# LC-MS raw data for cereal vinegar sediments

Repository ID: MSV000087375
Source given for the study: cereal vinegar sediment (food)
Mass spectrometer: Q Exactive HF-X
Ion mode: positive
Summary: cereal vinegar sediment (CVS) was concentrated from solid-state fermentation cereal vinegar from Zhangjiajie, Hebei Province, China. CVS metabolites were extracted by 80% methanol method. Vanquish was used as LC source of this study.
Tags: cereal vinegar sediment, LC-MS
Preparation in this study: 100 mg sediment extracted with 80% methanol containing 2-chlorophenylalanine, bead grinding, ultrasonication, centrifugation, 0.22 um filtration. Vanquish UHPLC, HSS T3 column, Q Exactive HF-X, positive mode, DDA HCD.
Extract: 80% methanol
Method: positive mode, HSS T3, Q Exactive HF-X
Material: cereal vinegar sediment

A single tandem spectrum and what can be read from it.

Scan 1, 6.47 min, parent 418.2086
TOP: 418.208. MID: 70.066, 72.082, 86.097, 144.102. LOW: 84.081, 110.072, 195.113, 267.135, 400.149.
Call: Small ions: 144.102 C7H14NO2+, 110.072 C5H8N3+, 86.097 C5H12N+, 84.081 C5H10N+, 72.082 C4H10N+, 70.066 C4H8N+. Ranked ion formulas (unconfirmed): C20H28N5O5+ (92% of fragment height).
